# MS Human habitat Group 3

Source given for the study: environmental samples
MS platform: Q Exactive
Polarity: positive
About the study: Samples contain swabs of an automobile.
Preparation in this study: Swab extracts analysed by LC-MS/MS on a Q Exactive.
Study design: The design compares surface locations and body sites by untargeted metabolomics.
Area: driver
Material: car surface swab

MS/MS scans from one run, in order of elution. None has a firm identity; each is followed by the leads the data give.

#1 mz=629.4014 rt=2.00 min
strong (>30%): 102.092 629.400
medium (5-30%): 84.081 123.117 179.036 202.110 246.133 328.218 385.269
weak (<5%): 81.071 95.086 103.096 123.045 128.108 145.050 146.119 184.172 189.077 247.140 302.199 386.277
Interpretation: Best ion formula, uncertain: C32H57N2O10+. (p = 0.60).
Assigned peaks: 84.081 C5H10N+ | 102.092 C5H12NO+ | 123.117 C9H15+ | 246.133 C11H20NO5+ | 385.269 C20H37N2O5+ | 629.400 precursor
Ranked candidates for C32H56N2O10 [M+H]+: CC1(C)CC(OC(=O)CCC(=O)OCCOC(=O)CCC(=O)OC2CC(C)(C)N(CCO)C(C)(C)C2)CC(C)(C)N1CCO (in silico): 0.14 | none of these: 0.86

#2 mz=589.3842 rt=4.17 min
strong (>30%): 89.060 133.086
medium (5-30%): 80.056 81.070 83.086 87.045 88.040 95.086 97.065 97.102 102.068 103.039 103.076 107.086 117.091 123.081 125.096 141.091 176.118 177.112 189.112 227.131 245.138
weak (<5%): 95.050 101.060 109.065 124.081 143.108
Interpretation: Low-mass fragments fit 107.086 C8H11+, 103.039 C4H7O3+, 97.102 C7H13+, 97.065 C6H9O+, 95.086 C7H11+, 89.060 C4H9O2+, 88.040 C3H6NO2+, 87.045 C4H7O2+, 83.086 C6H11+, 81.070 C6H9+. Commonly read as 89.060 (polyethylene glycol unit), though other structures fit. Ranked ion formulas (unconfirmed): C33H53N2O7+ (score 0.21, explains 92%). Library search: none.

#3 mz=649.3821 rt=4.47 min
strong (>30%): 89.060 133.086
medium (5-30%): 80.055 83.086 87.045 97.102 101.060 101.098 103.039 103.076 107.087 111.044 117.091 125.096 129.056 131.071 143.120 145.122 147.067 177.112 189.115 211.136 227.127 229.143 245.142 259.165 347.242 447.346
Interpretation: Low-mass fragments fit 117.091 C6H13O2+, 103.076 C5H11O2+, 103.039 C4H7O3+, 101.060 C5H9O2+, 97.102 C7H13+, 89.060 C4H9O2+, 87.045 C4H7O2+, 83.086 C6H11+. Commonly read as 89.060 (polyethylene glycol unit), though other structures fit. No formula scored well. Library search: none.

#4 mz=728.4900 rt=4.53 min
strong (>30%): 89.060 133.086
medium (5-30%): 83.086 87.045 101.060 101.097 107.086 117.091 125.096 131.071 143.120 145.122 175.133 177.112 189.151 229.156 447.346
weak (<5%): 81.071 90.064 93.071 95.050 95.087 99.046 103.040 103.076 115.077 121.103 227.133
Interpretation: Low-mass fragments fit 131.071 C6H11O3+, 107.086 C8H11+, 101.060 C5H9O2+, 89.060 C4H9O2+, 87.045 C4H7O2+, 83.086 C6H11+. Commonly read as 89.060 (polyethylene glycol unit), though other structures fit. No formula scored well. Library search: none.

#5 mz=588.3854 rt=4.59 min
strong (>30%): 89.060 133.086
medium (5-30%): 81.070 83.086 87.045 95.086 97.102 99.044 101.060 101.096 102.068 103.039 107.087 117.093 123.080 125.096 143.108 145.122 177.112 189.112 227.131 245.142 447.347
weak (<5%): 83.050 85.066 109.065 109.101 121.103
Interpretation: Low-mass fragments fit 103.039 C4H7O3+, 101.096 C6H13O+, 101.060 C5H9O2+, 99.044 C5H7O2+, 97.102 C7H13+, 95.086 C7H11+, 89.060 C4H9O2+, 87.045 C4H7O2+, 83.086 C6H11+, 81.070 C6H9+. Commonly read as 89.060 (polyethylene glycol unit), though other structures fit. Ranked ion formulas (unconfirmed): C34H54NO7+ (score 0.10, explains 93%). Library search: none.

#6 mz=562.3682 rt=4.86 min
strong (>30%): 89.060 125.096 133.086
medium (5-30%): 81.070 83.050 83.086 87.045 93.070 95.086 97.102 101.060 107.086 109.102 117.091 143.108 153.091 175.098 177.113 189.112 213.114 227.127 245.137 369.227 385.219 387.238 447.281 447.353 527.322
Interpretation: Low-mass fragments fit 143.108 C8H15O2+, 117.091 C6H13O2+, 109.102 C8H13+, 107.086 C8H11+, 101.060 C5H9O2+, 97.102 C7H13+, 95.086 C7H11+, 93.070 C7H9+, 89.060 C4H9O2+, 87.045 C4H7O2+, 83.086 C6H11+, 83.050 C5H7O+, 81.070 C6H9+. Commonly read as 89.060 (polyethylene glycol unit), though other structures fit. No formula scored well. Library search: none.

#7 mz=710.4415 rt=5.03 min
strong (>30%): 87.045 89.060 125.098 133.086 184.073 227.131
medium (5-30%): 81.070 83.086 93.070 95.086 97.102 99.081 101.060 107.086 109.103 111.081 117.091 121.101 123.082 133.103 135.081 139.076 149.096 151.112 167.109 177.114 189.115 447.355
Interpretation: Low-mass fragments fit 151.112 C10H15O+, 121.101 C9H13+, 117.091 C6H13O2+, 111.081 C7H11O+, 107.086 C8H11+, 101.060 C5H9O2+, 99.081 C6H11O+, 97.102 C7H13+, 95.086 C7H11+, 93.070 C7H9+, 89.060 C4H9O2+, 87.045 C4H7O2+, 83.086 C6H11+, 81.070 C6H9+. Commonly read as 89.060 (polyethylene glycol unit), though other structures fit. No formula scored well. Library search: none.

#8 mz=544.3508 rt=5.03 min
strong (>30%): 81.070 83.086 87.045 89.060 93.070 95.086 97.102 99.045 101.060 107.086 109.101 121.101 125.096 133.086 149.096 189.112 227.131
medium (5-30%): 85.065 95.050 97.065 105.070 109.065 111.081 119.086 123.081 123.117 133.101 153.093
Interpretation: Best ion formula, uncertain: C28H50NO9+. (p = 0.81).
Assigned peaks: 81.070 C6H9+ | 83.086 C6H11+ | 85.065 C5H9O+ | 87.045 C4H7O2+ | 89.060 C4H9O2+ | 93.070 C7H9+ | 95.050 C6H7O+ | 95.086 C7H11+ | 97.065 C6H9O+ | 97.102 C7H13+ | 99.045 C5H7O2+ | 101.060 C5H9O2+ | 105.070 C8H9+ | 107.086 C8H11+ | 109.065 C7H9O+ | 109.101 C8H13+ | 111.081 C7H11O+ | 119.086 C9H11+ | 121.101 C9H13+ | 123.081 C8H11O+ | 123.117 C9H15+ | 125.096 C8H13O+ | 149.096 C10H13O+ | 189.112 C9H17O4+ | 227.131 C15H17NO+•

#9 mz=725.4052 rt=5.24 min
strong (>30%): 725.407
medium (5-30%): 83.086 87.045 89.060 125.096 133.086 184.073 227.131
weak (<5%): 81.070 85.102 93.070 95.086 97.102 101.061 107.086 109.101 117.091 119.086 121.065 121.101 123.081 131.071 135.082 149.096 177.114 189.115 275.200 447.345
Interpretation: Low-mass fragments fit 121.101 C9H13+, 119.086 C9H11+, 109.101 C8H13+, 107.086 C8H11+, 97.102 C7H13+, 95.086 C7H11+, 93.070 C7H9+, 89.060 C4H9O2+, 87.045 C4H7O2+, 85.102 C6H13+, 83.086 C6H11+, 81.070 C6H9+. Commonly read as 89.060 (polyethylene glycol unit), though other structures fit. Ranked ion formulas (unconfirmed): C33H61N2O15+ (score 0.10, explains 96%). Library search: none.

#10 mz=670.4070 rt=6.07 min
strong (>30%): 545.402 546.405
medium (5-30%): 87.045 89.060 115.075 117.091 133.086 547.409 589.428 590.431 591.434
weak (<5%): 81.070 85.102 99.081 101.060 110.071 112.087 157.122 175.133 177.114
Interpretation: Low-mass fragments fit 89.060 C4H9O2+, 87.045 C4H7O2+. Ranked ion formulas (unconfirmed): C35H61NO9P+ (score 0.41, explains 95%). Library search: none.

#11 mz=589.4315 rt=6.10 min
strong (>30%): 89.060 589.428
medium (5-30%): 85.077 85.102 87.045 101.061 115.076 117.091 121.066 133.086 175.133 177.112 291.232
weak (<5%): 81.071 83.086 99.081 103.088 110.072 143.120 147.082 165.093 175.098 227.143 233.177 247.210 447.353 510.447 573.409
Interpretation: Ion C30H62NaO9+, likely [M+Na]+ of C30H62O9; structure open. This ion alone may not settle the call. (p = 0.80).
Assigned peaks: 81.071 C6H9+ | 83.086 C6H11+ | 87.045 C4H7O2+ | 89.060 C4H9O2+ | 99.081 C6H11O+ | 115.076 C6H11O2+ | 117.091 C6H13O2+ | 175.133 C9H19O3+ | 177.112 C8H17O4+ | 227.143 C16H19O+ | 589.428 precursor

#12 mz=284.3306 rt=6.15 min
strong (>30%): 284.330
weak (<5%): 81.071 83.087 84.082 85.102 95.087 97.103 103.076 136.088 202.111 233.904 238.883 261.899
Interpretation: Best ion formula, uncertain: C19H42N+. The call may need more than this one scan.

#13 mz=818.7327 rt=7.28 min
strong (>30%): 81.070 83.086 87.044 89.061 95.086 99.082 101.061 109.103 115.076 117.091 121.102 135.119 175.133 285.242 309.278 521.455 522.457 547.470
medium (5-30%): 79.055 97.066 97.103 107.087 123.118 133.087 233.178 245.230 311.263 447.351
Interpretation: Low-mass fragments fit 121.102 C9H13+, 95.086 C7H11+, 87.044 C4H7O2+, 83.086 C6H11+, 81.070 C6H9+, 79.055 C6H7+. No formula scored well. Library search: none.

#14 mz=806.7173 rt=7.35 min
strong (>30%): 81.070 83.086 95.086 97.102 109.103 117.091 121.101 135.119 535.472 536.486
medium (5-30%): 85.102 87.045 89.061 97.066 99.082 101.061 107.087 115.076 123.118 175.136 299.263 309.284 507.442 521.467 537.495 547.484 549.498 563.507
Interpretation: Ion C50H96NO6+, likely [M+NH4]+ of C50H92O6; structure open. Class: Glycerolipids. This scan alone may not settle the call. (p = 0.83).
Assigned peaks: 81.070 C6H9+ | 83.086 C6H11+ | 85.102 C6H13+ | 95.086 C7H11+ | 97.102 C7H13+ | 115.076 C6H11O2+ | 117.091 C6H13O2+ | 121.101 C9H13+ | 175.136 C12H17N+• | 507.442 C32H59O4+ | 535.472 C34H63O4+ | 563.507 C36H67O4+

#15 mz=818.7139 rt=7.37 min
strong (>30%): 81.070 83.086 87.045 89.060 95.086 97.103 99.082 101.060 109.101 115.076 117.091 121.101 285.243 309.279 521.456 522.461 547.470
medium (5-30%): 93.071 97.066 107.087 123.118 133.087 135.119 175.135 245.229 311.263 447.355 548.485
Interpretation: Low-mass fragments fit 121.101 C9H13+, 115.076 C6H11O2+, 109.101 C8H13+, 101.060 C5H9O2+, 95.086 C7H11+, 89.060 C4H9O2+, 87.045 C4H7O2+, 83.086 C6H11+, 81.070 C6H9+. Commonly read as 89.060 (polyethylene glycol unit), though other structures fit. No formula scored well. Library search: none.

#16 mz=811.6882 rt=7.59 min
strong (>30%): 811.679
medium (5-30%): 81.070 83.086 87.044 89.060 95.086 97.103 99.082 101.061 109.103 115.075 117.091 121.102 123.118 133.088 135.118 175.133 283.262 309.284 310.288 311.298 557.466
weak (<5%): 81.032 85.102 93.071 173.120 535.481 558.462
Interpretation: Low-mass fragments fit 117.091 C6H13O2+, 95.086 C7H11+, 93.071 C7H9+, 89.060 C4H9O2+, 87.044 C4H7O2+, 85.102 C6H13+, 83.086 C6H11+, 81.070 C6H9+. Commonly read as 89.060 (polyethylene glycol unit), though other structures fit. No formula scored well. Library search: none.

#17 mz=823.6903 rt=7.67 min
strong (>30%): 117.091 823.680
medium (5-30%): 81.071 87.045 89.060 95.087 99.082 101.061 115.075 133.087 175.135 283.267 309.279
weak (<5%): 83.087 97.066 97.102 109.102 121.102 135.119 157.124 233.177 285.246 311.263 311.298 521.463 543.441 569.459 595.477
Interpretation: Low-mass fragments fit 121.102 C9H13+, 117.091 C6H13O2+, 109.102 C8H13+, 89.060 C4H9O2+, 83.087 C6H11+. Commonly read as 89.060 (polyethylene glycol unit), though other structures fit. No formula scored well. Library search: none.
